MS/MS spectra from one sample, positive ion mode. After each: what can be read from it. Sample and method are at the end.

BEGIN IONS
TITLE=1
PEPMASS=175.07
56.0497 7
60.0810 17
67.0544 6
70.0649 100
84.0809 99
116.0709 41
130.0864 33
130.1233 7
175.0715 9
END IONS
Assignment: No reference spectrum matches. No formula scored well. Small ions: 116.0709 C5H10NO2+, 70.0649 C4H8N+, 60.0810 C3H10N+, 56.0497 C3H6N+. Possible markers: 70.0649 (proline immonium). It comes off at 15.7 min.

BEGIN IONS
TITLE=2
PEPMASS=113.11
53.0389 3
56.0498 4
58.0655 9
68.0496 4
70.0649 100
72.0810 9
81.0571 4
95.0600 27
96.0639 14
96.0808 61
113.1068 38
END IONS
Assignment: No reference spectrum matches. No formula scored well. It comes off at 15.8 min.

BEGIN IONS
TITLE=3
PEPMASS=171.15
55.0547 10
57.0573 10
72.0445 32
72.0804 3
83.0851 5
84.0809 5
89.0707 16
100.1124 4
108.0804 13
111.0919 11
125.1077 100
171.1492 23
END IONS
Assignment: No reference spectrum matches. No formula scored well. Small ions: 125.1077 C7H13N2+, 111.0919 C6H11N2+, 89.0707 C3H9N2O+, 84.0809 C5H10N+, 83.0851 C6H11+, 72.0445 C3H6NO+, 55.0547 C4H7+. It comes off at 15.7 min.

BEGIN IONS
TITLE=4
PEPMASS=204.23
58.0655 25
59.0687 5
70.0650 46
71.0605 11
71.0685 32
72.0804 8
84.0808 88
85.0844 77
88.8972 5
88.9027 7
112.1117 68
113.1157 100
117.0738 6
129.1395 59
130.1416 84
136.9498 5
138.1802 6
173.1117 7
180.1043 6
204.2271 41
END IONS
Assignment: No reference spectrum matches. No formula scored well. It comes off at 15.8 min.

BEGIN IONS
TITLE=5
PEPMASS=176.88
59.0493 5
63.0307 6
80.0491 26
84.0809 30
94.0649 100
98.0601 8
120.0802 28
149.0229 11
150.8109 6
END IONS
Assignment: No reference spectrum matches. No formula scored well. It comes off at 15.7 min.

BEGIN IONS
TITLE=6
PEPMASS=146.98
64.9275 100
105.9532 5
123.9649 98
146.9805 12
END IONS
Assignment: Reads as inorganic or metal-containing ion. It comes off at 15.6 min.

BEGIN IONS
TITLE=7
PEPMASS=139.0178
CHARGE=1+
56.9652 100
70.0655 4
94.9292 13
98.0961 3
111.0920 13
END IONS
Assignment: Reads as inorganic or metal-containing ion. It comes off at 15.9 min.

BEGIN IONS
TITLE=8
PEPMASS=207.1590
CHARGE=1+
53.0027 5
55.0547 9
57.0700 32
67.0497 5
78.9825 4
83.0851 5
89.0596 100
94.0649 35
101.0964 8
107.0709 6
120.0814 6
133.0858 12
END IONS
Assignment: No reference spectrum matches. No formula scored well. Small ions: 133.0858 C6H13O3+, 101.0964 C6H13O+, 94.0649 C6H8N+, 89.0596 C4H9O2+, 57.0700 C4H9+. Possible markers: 89.0596 (polyethylene glycol unit). It comes off at 15.6 min.

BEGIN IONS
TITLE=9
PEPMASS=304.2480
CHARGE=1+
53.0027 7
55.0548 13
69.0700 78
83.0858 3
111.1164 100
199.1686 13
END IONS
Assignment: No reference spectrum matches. No formula scored well. Small ions: 111.1164 C8H15+, 69.0700 C5H9+. It comes off at 15.8 min.

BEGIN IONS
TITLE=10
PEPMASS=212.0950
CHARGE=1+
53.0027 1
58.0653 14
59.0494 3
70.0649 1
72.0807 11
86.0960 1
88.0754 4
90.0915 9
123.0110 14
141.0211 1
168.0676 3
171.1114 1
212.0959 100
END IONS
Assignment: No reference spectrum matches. No formula scored well. Small ions: 90.0915 C4H12NO+, 88.0754 C4H10NO+, 72.0807 C4H10N+, 59.0494 C3H7O+, 58.0653 C3H8N+. It comes off at 15.8 min.

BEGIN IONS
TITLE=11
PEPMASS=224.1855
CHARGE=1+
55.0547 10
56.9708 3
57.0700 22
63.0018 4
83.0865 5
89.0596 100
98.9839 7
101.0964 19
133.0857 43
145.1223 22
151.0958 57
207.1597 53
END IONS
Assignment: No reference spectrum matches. No formula scored well. It comes off at 15.9 min.

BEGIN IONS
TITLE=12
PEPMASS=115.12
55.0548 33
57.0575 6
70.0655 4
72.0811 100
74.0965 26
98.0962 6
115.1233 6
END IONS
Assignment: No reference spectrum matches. No formula scored well. It comes off at 15.8 min.

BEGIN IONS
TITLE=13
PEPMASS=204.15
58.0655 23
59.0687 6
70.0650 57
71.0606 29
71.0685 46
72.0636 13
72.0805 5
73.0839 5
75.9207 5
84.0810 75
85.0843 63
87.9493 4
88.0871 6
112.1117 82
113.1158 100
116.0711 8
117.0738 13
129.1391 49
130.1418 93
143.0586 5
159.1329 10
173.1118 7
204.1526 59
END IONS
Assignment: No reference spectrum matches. No formula scored well. Small ions: 112.1117 C7H14N+, 84.0810 C5H10N+, 71.0606 C3H7N2+, 70.0650 C4H8N+, 58.0655 C3H8N+. Possible markers: 84.0810 (lysine or pipecolate immonium), 70.0650 (proline immonium). It comes off at 15.9 min.

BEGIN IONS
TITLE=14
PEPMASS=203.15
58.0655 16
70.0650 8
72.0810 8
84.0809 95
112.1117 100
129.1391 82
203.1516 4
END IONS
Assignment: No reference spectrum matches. No formula scored well. Small ions: 129.1391 C7H17N2+, 112.1117 C7H14N+, 84.0809 C5H10N+, 72.0810 C4H10N+, 70.0650 C4H8N+, 58.0655 C3H8N+. Possible markers: 84.0809 (lysine or pipecolate immonium). It comes off at 15.7 min.

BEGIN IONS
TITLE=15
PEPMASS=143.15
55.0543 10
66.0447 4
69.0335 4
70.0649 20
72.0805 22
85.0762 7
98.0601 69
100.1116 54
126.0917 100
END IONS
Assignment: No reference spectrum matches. No formula scored well. It comes off at 15.8 min.

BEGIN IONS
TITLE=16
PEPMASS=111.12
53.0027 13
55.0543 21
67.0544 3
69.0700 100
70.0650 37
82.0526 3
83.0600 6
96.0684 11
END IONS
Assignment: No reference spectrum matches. No formula scored well. It comes off at 15.7 min.

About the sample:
Source: Homo sapiens
Acquired on: Q Exactive
Material: urine
Smoking: ExSmoker
Extract: chloroform/methanol/water (1:3:1)
Method: pHILIC, Q Exactive, positive mode MS/MS
Clinical group: resistant hypertension patients
Title: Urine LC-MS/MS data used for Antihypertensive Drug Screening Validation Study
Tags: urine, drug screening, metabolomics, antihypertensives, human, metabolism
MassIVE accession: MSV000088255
